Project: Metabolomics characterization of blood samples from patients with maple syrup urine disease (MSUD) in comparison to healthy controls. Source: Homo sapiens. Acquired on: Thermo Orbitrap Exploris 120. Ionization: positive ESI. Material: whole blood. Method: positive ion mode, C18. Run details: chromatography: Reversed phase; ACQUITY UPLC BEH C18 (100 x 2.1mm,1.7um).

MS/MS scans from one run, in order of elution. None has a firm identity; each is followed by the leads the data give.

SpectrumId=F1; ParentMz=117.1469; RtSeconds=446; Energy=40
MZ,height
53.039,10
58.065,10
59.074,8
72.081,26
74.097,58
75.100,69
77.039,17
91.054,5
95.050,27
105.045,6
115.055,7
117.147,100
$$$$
The ion is C7H18N+. What was isolated is the M+1 isotope of that ion.

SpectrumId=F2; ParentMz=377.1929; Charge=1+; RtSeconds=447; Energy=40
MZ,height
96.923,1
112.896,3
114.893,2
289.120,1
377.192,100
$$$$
The ion is C16H34KO7+. This ion alone may not settle the call.

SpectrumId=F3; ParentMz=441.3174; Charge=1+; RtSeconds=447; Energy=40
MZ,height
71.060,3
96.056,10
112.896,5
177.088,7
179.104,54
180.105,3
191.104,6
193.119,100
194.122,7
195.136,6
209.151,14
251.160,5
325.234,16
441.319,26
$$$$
Fragments with one fitting formula: 96.056 C4H6N3+. Tentative formulas, best first: C21H41N6O4+ (score 0.34, explains 70%).

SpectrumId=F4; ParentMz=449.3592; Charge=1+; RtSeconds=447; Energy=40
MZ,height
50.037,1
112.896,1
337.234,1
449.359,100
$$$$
The ion is C26H50NaO4+. A better scan would help confirm this.

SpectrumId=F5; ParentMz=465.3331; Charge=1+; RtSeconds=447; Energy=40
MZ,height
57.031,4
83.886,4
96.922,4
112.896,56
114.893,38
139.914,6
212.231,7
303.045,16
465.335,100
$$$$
The ion is C26H50KO4+. This ion alone may not settle the call. Much of the strong signal is not assigned to this ion.

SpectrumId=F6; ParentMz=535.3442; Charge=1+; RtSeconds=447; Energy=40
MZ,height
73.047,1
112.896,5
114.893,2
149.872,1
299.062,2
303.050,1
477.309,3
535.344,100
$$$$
Reads as siloxane background ion. A better scan would help confirm this. Confidence 0.93.

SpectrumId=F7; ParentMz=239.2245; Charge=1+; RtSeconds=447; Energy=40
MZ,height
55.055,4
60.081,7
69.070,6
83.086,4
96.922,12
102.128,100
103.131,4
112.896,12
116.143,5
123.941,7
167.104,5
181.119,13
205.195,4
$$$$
Fragments with one fitting formula: 102.128 C6H16N+, 60.081 C3H10N+.

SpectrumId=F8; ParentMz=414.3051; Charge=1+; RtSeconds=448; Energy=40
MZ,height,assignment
59.050,25,C3H7O+
87.044,7,C4H7O2+
89.060,71,C4H9O2+
91.055,7,C7H7+
96.922,6,
112.896,8,
119.086,100,C9H11+
147.101,41,C7H15O3+
205.143,20,C10H21O4+
263.183,6,
397.279,14,C19H41O8+ (loss of NH3)
$$$$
Ion C19H44NO8+, likely [M+NH4]+ of C19H40O8; structure open. Confidence 0.77.
